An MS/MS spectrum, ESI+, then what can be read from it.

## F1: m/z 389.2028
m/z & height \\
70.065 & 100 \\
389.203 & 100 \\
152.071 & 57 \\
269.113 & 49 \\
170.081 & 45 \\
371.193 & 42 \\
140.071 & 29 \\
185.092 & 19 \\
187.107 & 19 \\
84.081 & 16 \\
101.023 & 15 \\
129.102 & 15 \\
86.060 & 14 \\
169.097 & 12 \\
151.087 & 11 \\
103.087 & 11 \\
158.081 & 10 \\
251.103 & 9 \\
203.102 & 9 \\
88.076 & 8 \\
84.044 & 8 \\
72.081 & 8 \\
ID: Ion C16H29N4O7+, likely [M+H]+ of C16H28N4O7; structure open. Eluted at 97 s.
Possible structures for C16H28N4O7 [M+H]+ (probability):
  O=C1CCC(=O)N(O)CCCCNC(=O)CCC(=O)N(O)CC(O)CCN1 (in silico) 0.11
  O=C1CCC(=O)N(O)CCC(O)CNC(=O)CCC(=O)N(O)CCCCN1 (in silico) 0.05
  none of these 0.84
Peaks:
  70.065: C4H8N+
  72.081: C4H10N+
  84.044: C4H6NO+
  84.081: C5H10N+
  86.060: C4H8NO+
  88.076: C4H10NO+
  101.023: C4H5O3+
  103.087: C4H11N2O+
  129.102: C6H13N2O+
  140.071: C7H10NO2+
  151.087: C8H11N2O+
  152.071: C8H10NO2+
  158.081: C7H12NO3+
  169.097: C8H13N2O2+
  170.081: C8H12NO3+
  185.092: C8H13N2O3+
  187.107: C8H15N2O3+
  203.102: C8H15N2O4+
  269.113: C12H17N2O5+
  371.193: C16H27N4O6+
  389.203: C16H29N4O7+ (precursor)

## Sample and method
Source: Homo sapiens
MS platform: Q Exactive
Treatment: before Trikafta
Clinical group: cystic fibrosis
Data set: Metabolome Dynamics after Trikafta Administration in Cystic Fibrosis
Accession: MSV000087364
